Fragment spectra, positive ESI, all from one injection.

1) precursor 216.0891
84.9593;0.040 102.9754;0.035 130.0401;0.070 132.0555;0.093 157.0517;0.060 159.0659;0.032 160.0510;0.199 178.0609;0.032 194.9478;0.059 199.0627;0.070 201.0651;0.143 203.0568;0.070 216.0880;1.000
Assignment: C10H10N5O+; most likely C10H9N5O as [M+H]+. No structure assigned. RT 1.7 min.
Peaks: 216.0880 C10H10N5O+ precursor; 201.0651 C9H7N5O+•; 199.0627 C10H7N4O+ (loss of NH3); 160.0510 C8H6N3O+ (loss of C2H4N2); 157.0517 C8H5N4+ (loss of C2H5NO); 132.0555 C7H6N3+ (loss of C3H4N2O); 130.0401 C7H4N3+ (loss of C3H6N2O)

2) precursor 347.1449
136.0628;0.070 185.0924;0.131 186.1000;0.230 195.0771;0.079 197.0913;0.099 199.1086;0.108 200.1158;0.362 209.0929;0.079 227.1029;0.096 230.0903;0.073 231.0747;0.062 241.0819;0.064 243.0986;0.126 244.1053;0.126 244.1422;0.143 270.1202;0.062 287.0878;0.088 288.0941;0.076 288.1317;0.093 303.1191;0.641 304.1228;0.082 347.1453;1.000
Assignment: [M+H]+ of C14H22N2O8, probably Porphyra-334, COC1=C(NC(C(=O)O)C(C)O)CC(O)(CO)CC1=NCC(=O)O. Class: Carboxylic acids and derivatives. RT 0.4 min.
Possible structures for C14H22N2O8 [M+H]+ (probability): Porphyra-334, COC1=C(NC(C(=O)O)C(C)O)CC(O)(CO)CC1=NCC(=O)O, p=79%; none of these, p=21%
Peaks: 347.1453 C14H23N2O8+ precursor; 270.1202 C9H20NO8+ (loss of C5H3N); 243.0986 C10H15N2O5+; 230.0903 C9H14N2O5+•; 209.0929 C10H13N2O3+; 199.1086 C9H15N2O3+; 195.0771 C9H11N2O3+; 185.0924 C8H13N2O3+

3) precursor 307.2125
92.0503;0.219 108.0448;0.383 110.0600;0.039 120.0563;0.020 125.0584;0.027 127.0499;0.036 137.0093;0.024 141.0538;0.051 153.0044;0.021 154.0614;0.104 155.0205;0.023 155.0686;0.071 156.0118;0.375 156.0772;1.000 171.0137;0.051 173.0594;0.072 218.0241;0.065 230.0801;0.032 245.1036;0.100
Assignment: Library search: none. No formula scored well. By mass alone: 156.0772 C6H10N3O2+, 154.0614 C6H8N3O2+, 108.0448 C6H6NO+, 92.0503 C6H6N+. RT 4.0 min.

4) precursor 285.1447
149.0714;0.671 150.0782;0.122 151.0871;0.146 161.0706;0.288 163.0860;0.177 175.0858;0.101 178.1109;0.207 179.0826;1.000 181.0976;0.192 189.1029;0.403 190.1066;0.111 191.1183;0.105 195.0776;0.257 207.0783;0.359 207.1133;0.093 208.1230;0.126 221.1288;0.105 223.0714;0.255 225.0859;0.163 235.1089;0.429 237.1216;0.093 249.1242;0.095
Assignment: Best ion formula, uncertain: C13H21N2O5+. RT 2.4 min.
Peaks: 249.1242 C13H17N2O3+ (loss of 2 H2O); 235.1089 C12H15N2O3+ (loss of CH6O2); 221.1288 C12H17N2O2+ (loss of CH2O2 + H2O); 207.1133 C11H15N2O2+ (loss of C2H6O3); 207.0783 C10H11N2O3+ (loss of C3H10O2); 195.0776 C9H11N2O3+ (loss of C4H10O2); 191.1183 C11H15N2O+ (loss of C2H6O4); 189.1029 C11H13N2O+ (loss of C2H8O4); 181.0976 C9H13N2O2+; 179.0826 C9H11N2O2+; 178.1109 C10H14N2O+•; 151.0871 C8H11N2O+; 149.0714 C8H9N2O+

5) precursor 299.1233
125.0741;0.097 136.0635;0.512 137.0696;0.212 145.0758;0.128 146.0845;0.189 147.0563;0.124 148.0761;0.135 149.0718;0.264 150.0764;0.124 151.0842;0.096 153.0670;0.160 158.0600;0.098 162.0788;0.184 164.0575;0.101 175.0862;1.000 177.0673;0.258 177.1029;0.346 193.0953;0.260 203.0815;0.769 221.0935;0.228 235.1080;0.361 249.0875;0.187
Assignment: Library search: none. No formula scored well. Precursor loses CH2O2 + H2O to 235.1080, C6H10O4 to 153.0670. By mass alone: 164.0575 C6H6N5O+, 153.0670 C7H9N2O2+. RT 2.5 min.

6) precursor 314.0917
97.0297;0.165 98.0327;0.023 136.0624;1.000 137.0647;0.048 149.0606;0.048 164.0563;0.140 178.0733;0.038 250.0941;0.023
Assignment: [M+H]+ of C11H15N5O4S, probably 5'-Deoxy-5'-(methylsulfinyl)adenosine, C[S+]([O-])CC1OC(n2cnc3c(N)ncnc32)C(O)C1O. Class: 5'-deoxyribonucleosides. RT 0.4 min.
Possible structures for C11H15N5O4S [M+H]+ (probability): 5'-Deoxy-5'-(methylsulfinyl)adenosine, C[S+]([O-])CC1OC(n2cnc3c(N)ncnc32)C(O)C1O, p=71%; none of these, p=29%
Peaks: 136.0624 C5H6N5+ protonated adenine; 97.0297 C5H5O2+

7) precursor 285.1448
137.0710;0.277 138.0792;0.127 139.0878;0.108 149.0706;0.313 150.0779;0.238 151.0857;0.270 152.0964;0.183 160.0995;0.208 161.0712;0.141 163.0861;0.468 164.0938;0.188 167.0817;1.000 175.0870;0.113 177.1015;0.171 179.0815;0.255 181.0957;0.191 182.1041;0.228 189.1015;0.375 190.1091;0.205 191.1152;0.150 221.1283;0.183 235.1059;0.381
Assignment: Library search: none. No formula scored well. Precursor loses C6H10O4 to 139.0878. By mass alone: 164.0938 C7H10N5+, 150.0779 C6H8N5+, 139.0878 C7H11N2O+. RT 1.9 min.

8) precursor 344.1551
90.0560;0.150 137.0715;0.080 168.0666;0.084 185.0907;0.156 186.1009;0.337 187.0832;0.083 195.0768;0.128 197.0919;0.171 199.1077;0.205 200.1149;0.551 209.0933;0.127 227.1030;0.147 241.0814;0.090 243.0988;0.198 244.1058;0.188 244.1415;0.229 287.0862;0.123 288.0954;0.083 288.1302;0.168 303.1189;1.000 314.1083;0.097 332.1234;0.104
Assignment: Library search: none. No formula scored well. By mass alone: 168.0666 C8H10NO3+, 137.0715 C7H9N2O+, 90.0560 C3H8NO2+. RT 0.3 min.

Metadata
Source given for the study: food metagenome
Acquired on: maXis
Preparation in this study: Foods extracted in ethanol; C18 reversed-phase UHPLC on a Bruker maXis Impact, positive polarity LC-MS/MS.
Sample metadata: method: C18 RP-UHPLC, positive mode, maXis Impact; dose: 10x dilution; material: food; extract: ethanol
Data set: FOOD Project - Plate 1
Tags: Global FoodOmics, plate_1, simple and complex
Repository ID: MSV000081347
